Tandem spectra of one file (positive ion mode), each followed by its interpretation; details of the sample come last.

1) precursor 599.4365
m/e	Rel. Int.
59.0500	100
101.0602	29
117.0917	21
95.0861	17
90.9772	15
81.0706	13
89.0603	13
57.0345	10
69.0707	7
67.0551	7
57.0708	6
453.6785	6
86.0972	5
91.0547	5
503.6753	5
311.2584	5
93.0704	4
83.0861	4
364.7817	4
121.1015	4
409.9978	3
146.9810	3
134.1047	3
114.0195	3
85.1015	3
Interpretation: [M+H]+ of C30H62O11; probably PPG (10), CC(O)COC(C)COC(C)COC(C)COC(C)COC(C)COC(C)COC(C)COC(C)COC(C)CO or a near isomer. Likely class: Organooxygen compounds. Retention 61.8 min.
Ranked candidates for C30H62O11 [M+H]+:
  PPG (10), CC(O)COC(C)COC(C)COC(C)COC(C)COC(C)COC(C)COC(C)COC(C)COC(C)CO: 0.49
  CC(O)COC(C)COC(C)COC(C)COC(C)COCC(C)OCC(C)OCC(C)OCC(C)OCC(C)O: 0.11
  none of these: 0.40
Fragment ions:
  m/z 311.2584 C19H35O3+
  m/z 117.0917 C6H13O2+
  m/z 101.0602 C5H9O2+
  m/z 95.0861 C7H11+
  m/z 93.0704 C7H9+
  m/z 91.0547 C7H7+
  m/z 89.0603 C4H9O2+
  m/z 83.0861 C6H11+
  m/z 81.0706 C6H9+
  m/z 69.0707 C5H9+
  m/z 67.0551 C5H7+
  m/z 59.0500 C3H7O+
  m/z 57.0708 C4H9+
  m/z 57.0345 C3H5O+

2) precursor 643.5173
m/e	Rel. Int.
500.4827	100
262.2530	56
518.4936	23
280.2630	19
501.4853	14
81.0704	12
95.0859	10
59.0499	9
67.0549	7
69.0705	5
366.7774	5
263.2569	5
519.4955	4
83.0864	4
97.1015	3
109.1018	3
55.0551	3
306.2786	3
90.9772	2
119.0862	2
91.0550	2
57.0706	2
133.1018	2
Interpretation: Tentatively CCCCCCCCCC=CCCC=CC(O)C(COP(=O)(O)CCN)NC(=O)CCCCCCCCCCCCCCC or a related isomer (C36H71N2O5P, [M+H]+). Likely class: Sphingolipids. Retention 61.8 min.
Ranked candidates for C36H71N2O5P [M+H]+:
  CCCCCCCCCC=CCCC=CC(O)C(COP(=O)(O)CCN)NC(=O)CCCCCCCCCCCCCCC: 0.28
  none of these: 0.72
Fragment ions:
  m/z 518.4936 C34H64NO2+
  m/z 500.4827 C34H62NO+
  m/z 262.2530 C18H32N+
  m/z 95.0859 C7H11+
  m/z 83.0864 C6H11+
  m/z 81.0704 C6H9+
  m/z 69.0705 C5H9+
  m/z 67.0549 C5H7+
  m/z 59.0499 C3H7O+

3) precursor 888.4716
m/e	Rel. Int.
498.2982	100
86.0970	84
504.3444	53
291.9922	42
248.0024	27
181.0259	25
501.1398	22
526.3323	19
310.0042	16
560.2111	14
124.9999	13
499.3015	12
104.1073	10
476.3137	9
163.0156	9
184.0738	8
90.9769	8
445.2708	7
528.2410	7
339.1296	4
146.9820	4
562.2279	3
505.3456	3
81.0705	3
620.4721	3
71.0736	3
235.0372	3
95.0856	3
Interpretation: Low-mass fragments fit 104.1073 C5H14NO+, 86.0970 C5H12N+. Formula: undetermined. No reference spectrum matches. Retention 61.8 min.

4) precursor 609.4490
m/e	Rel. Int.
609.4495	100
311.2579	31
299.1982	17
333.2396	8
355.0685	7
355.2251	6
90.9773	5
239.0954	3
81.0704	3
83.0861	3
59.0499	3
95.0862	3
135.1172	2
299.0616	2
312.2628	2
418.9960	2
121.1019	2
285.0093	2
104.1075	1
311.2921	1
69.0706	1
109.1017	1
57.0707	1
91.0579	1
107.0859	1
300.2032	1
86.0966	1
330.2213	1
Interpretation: Ion formula C37H62NaO5+; adduct and structure open. Retention 61.8 min.

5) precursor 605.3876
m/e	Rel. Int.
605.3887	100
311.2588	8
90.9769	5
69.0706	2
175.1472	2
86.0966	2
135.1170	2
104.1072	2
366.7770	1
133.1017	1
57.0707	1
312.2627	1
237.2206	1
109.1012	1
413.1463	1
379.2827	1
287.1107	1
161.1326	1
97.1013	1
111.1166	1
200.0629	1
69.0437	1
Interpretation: Low-mass fragments fit 161.1326 C12H17+, 135.1170 C10H15+, 133.1017 C10H13+, 109.1012 C8H13+, 104.1072 C5H14NO+, 97.1013 C7H13+, 86.0966 C5H12N+, 69.0706 C5H9+. Formula: undetermined. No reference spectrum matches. Retention 61.8 min.

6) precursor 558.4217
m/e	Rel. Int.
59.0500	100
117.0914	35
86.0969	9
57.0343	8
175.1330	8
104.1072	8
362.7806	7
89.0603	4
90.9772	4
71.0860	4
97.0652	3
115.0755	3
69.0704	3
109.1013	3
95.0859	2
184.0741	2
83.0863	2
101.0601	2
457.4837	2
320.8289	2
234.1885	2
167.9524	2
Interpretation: [M+NH4]+ of C27H56O10; probably PPG (9), CC(O)COC(C)COC(C)COC(C)COC(C)COC(C)COC(C)COC(C)COC(C)CO or a near isomer. Likely class: Organooxygen compounds. Retention 61.9 min.
Ranked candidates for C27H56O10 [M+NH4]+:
  PPG (9), CC(O)COC(C)COC(C)COC(C)COC(C)COC(C)COC(C)COC(C)COC(C)CO: 0.47
  none of these: 0.53
Fragment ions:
  m/z 175.1330 C9H19O3+
  m/z 117.0914 C6H13O2+
  m/z 89.0603 C4H9O2+
  m/z 59.0500 C3H7O+
  m/z 57.0343 C3H5O+

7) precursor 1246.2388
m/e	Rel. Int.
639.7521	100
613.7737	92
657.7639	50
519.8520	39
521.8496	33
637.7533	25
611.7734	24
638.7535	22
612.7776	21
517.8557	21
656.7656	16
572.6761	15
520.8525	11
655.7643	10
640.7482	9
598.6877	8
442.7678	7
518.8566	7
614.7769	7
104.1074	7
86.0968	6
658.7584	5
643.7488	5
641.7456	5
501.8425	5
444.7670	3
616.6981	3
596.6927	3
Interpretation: Low-mass fragments fit 104.1074 C5H14NO+, 86.0968 C5H12N+. Formula: undetermined. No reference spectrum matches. Retention 61.9 min.

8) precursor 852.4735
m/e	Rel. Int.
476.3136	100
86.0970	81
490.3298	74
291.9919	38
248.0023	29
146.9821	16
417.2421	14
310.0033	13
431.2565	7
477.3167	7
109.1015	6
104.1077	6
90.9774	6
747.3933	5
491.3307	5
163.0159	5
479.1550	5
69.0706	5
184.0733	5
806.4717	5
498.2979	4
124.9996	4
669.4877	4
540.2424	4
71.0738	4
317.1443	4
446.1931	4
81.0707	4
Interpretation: Low-mass fragments fit 109.1015 C8H13+, 104.1077 C5H14NO+, 86.0970 C5H12N+. Formula: undetermined. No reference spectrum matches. Retention 61.9 min.

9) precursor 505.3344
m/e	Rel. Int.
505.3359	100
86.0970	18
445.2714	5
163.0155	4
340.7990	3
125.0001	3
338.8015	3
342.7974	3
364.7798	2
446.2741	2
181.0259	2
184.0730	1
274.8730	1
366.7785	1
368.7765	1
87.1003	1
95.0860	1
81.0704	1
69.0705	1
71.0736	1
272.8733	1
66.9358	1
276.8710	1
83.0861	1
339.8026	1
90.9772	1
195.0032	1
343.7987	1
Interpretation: Low-mass fragments fit 95.0860 C7H11+, 86.0970 C5H12N+. Formula: undetermined. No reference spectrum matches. Retention 61.9 min.

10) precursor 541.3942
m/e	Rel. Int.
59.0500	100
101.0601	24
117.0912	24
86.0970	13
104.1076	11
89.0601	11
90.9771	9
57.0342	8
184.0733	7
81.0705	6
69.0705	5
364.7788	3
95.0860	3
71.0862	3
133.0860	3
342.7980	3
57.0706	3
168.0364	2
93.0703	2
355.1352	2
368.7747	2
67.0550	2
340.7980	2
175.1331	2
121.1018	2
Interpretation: Low-mass fragments fit 117.0912 C6H13O2+, 104.1076 C5H14NO+, 101.0601 C5H9O2+, 89.0601 C4H9O2+, 86.0970 C5H12N+, 81.0705 C6H9+, 69.0705 C5H9+, 57.0342 C3H5O+. Formula: undetermined. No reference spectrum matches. Retention 61.9 min.

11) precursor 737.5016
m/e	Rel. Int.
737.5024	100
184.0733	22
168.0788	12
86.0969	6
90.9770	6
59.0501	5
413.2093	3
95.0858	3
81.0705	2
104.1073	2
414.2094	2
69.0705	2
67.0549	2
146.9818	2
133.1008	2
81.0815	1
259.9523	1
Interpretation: Low-mass fragments fit 104.1073 C5H14NO+, 95.0858 C7H11+, 86.0969 C5H12N+, 81.0705 C6H9+, 69.0705 C5H9+, 67.0549 C5H7+. Formula: undetermined. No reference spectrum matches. Retention 61.9 min.

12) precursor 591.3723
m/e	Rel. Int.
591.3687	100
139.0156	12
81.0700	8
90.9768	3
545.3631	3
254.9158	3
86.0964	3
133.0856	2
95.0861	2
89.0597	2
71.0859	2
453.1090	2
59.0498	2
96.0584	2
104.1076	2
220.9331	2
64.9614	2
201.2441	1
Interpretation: Low-mass fragments fit 104.1076 C5H14NO+, 95.0861 C7H11+, 89.0597 C4H9O2+, 86.0964 C5H12N+, 81.0700 C6H9+, 71.0859 C5H11+, 59.0498 C3H7O+. Formula: undetermined. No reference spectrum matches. Retention 62.0 min.

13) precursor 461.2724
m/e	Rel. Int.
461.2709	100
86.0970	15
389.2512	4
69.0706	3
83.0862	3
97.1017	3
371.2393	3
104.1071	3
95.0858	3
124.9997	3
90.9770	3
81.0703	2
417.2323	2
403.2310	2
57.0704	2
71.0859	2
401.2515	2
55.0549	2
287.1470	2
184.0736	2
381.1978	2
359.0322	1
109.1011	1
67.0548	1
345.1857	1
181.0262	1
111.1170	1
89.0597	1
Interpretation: Precursor loses C2H4O2 to 401.2515. Low-mass fragments fit 111.1170 C8H15+, 109.1011 C8H13+, 104.1071 C5H14NO+, 97.1017 C7H13+, 95.0858 C7H11+, 89.0597 C4H9O2+, 86.0970 C5H12N+, 83.0862 C6H11+, 81.0703 C6H9+, 71.0859 C5H11+, 69.0706 C5H9+, 67.0548 C5H7+, 57.0704 C4H9+, 55.0549 C4H7+. Formula: undetermined. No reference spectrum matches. Retention 62.1 min.

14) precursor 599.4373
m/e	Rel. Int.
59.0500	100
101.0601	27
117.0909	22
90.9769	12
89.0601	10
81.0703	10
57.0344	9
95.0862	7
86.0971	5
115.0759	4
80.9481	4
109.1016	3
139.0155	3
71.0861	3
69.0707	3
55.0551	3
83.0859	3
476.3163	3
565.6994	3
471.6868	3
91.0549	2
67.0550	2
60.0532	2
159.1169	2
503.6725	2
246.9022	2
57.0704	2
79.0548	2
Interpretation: Tentatively CC(O)COC(C)COC(C)COC(C)COC(C)COCC(C)OCC(C)OCC(C)OCC(C)OCC(C)O or a related isomer (C30H62O11, [M+H]+). Likely class: Organooxygen compounds. Retention 62.1 min.
Ranked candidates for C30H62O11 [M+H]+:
  PPG (10), CC(O)COC(C)COC(C)COC(C)COC(C)COC(C)COC(C)COC(C)COC(C)COC(C)CO: 0.30
  CC(O)COC(C)COC(C)COC(C)COC(C)COCC(C)OCC(C)OCC(C)OCC(C)OCC(C)O: 0.13
  none of these: 0.57
Fragment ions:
  m/z 117.0909 C6H13O2+
  m/z 115.0759 C6H11O2+
  m/z 101.0601 C5H9O2+
  m/z 95.0862 C7H11+
  m/z 89.0601 C4H9O2+
  m/z 81.0703 C6H9+
  m/z 59.0500 C3H7O+
  m/z 57.0344 C3H5O+

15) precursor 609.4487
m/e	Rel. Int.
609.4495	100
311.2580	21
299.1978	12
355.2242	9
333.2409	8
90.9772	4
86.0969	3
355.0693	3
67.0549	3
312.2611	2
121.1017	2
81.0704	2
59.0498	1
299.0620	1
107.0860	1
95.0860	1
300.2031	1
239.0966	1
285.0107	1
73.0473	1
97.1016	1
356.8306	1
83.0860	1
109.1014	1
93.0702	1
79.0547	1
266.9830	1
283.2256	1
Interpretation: Low-mass fragments fit 121.1017 C9H13+, 107.0860 C8H11+, 95.0860 C7H11+, 86.0969 C5H12N+, 81.0704 C6H9+, 67.0549 C5H7+, 59.0498 C3H7O+. Formula: undetermined. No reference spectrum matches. Retention 62.1 min.

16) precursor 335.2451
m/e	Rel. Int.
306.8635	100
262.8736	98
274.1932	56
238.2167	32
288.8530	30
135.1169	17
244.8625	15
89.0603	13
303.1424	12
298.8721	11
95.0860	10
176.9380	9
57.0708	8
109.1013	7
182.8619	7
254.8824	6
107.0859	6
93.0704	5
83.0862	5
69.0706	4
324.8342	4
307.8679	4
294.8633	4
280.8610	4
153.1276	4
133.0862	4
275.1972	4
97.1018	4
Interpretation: Low-mass fragments fit 135.1169 C10H15+, 109.1013 C8H13+, 107.0859 C8H11+, 95.0860 C7H11+, 93.0704 C7H9+, 89.0603 C4H9O2+, 83.0862 C6H11+. Formula: undetermined. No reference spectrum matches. Retention 62.2 min.

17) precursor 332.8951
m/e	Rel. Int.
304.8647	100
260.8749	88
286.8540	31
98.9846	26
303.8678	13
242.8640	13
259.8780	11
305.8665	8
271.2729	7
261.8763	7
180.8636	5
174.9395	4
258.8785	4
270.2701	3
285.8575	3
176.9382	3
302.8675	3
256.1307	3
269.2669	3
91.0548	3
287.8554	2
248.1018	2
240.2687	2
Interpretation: Likely inorganic or metal-containing ion. Retention 62.2 min.

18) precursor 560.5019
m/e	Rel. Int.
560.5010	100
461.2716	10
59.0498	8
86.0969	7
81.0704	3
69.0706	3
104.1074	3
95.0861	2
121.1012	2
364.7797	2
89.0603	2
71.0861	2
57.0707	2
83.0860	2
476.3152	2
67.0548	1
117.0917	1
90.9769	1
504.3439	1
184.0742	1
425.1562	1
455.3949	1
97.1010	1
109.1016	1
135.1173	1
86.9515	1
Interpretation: Ion formula probably C34H67NNaO3+. Retention 62.2 min.
Fragment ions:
  m/z 560.5010 precursor
  m/z 135.1173 C10H15+
  m/z 121.1012 C9H13+
  m/z 117.0917 C6H13O2+
  m/z 109.1016 C8H13+
  m/z 104.1074 C5H14NO+
  m/z 97.1010 C7H13+
  m/z 95.0861 C7H11+
  m/z 86.0969 C5H12N+
  m/z 83.0860 C6H11+
  m/z 81.0704 C6H9+
  m/z 71.0861 C5H11+
  m/z 69.0706 C5H9+
  m/z 67.0548 C5H7+
  m/z 59.0498 C3H7O+
  m/z 57.0707 C4H9+

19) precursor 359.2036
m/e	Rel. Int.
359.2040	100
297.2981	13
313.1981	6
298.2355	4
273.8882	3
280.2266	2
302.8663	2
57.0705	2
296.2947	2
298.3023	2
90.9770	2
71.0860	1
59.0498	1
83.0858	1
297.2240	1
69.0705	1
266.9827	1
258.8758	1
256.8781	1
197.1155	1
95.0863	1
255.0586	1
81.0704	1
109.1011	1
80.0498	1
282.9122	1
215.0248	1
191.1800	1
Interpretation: Precursor loses CH2O2 to 313.1981. Low-mass fragments fit 95.0863 C7H11+, 83.0858 C6H11+, 81.0704 C6H9+, 71.0860 C5H11+, 69.0705 C5H9+, 59.0498 C3H7O+, 57.0705 C4H9+. Formula: undetermined. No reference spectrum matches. Retention 62.3 min.

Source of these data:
Sample origin: Vulcanidas insolatus
Instrument: Q Exactive
Preparation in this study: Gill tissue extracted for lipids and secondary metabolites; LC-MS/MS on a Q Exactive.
Material: gill tissue
Study: Bathymodiolus comp
